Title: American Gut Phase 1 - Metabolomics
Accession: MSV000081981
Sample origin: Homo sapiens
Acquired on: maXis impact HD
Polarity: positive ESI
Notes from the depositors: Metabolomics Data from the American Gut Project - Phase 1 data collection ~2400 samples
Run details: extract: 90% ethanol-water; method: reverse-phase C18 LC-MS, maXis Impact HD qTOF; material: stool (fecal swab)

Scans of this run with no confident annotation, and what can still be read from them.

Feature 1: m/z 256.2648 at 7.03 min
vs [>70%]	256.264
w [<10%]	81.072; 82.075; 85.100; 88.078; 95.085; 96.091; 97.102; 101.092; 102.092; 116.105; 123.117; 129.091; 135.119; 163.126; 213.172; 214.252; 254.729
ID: Composition C16H34NO+; not identified further. A better scan would help confirm this.

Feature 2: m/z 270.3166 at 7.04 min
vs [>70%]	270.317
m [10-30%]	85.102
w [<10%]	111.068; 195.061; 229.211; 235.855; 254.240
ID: Tentative composition C18H40N+.

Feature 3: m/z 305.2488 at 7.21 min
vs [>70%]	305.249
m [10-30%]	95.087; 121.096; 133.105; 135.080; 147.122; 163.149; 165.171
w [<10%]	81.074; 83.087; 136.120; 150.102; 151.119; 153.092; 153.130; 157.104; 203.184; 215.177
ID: Tentative composition C20H33O2+.

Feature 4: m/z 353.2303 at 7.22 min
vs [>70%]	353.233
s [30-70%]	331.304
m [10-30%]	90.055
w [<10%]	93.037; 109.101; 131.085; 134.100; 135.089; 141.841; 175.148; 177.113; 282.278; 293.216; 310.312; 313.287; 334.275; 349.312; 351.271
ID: Fragments with one fitting formula: 131.085 C10H11+, 109.101 C8H13+, 90.055 C3H8NO2+. No confident formula. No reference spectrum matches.

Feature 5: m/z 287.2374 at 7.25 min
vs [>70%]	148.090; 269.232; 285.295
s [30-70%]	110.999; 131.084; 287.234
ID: Tentative composition C20H31O+. Another ion of the same compound would help confirm this.

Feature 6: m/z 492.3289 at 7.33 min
vs [>70%]	283.264 [C18H35O2+]
s [30-70%]	89.059
m [10-30%]	133.089; 171.140; 284.263; 285.267; 489.287
w [<10%]	109.103; 115.078; 131.082; 135.904; 198.063; 199.137; 237.223; 239.240; 325.284; 344.308; 435.312 [C26H43O5+ loss of C2H3NO]
ID: Tentative composition C28H46NO6+. A better scan would help confirm this.

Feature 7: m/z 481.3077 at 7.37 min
vs [>70%]	481.307 [C29H46KO3+ (precursor)]
s [30-70%]	283.264 [C18H35O2+]
w [<10%]	80.054; 87.046; 89.061; 133.085; 175.134; 177.113; 239.236 [C16H31O+]; 284.266; 478.306; 478.844; 479.332
ID: Tentative composition C29H46KO3+. Another ion of the same compound would help confirm this.

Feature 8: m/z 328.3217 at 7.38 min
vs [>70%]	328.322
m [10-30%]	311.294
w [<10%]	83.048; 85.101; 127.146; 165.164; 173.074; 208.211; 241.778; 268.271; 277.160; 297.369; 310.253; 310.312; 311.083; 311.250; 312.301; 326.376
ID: Composition C20H42NO2+; not identified further.

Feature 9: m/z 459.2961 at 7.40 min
vs [>70%]	459.297 [C28H40N2NaO2+ (precursor)]
s [30-70%]	283.264 [C18H35O2+]
m [10-30%]	89.062; 133.086; 284.262
w [<10%]	87.042; 91.077; 107.892; 177.114; 239.202; 239.240; 240.238; 261.257 [C19H33+]; 353.308; 411.275 [C27H36N2Na+ loss of CH4O2]; 456.811; 457.268; 457.350
ID: Tentative composition C28H40N2NaO2+. Another ion of the same compound would help confirm this.

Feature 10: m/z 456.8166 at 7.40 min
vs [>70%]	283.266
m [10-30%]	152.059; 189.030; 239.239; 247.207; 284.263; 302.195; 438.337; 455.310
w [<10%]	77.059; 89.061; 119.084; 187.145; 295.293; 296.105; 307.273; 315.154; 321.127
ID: Fragments with one fitting formula: 77.059 C3H9O2+. No confident formula. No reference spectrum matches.

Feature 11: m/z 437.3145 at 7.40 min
vs [>70%]	283.262 [C18H35O2+]
m [10-30%]	89.060; 98.985; 133.086; 177.120; 284.265; 377.265
w [<10%]	81.070 [C6H9+]; 86.107; 135.090; 164.106 [C10H14NO+]; 173.168; 188.143 [C13H18N+]; 241.117; 267.164; 295.141; 309.186; 434.780
ID: Tentative composition C28H41N2O2+. A better scan would help confirm this.

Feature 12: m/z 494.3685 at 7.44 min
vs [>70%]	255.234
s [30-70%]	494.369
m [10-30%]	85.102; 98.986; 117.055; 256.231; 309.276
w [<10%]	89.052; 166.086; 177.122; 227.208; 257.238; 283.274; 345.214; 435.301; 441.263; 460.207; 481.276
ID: Fragments with one fitting formula: 117.055 C5H9O3+, 85.102 C6H13+. No confident formula. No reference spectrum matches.

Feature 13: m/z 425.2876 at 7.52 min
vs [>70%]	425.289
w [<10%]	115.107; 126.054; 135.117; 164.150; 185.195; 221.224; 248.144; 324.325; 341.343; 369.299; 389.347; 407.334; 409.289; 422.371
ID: Tentative composition C22H42NaO6+. A better scan would help confirm this.

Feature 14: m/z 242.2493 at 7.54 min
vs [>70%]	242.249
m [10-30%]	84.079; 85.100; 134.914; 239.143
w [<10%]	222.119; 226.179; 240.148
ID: Composition C15H32NO+; not identified further. A better scan would help confirm this.

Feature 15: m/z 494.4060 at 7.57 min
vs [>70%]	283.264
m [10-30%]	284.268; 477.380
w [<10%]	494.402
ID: Composition C26H56NO7+; not identified further. Much of the strong signal is not assigned to this ion.
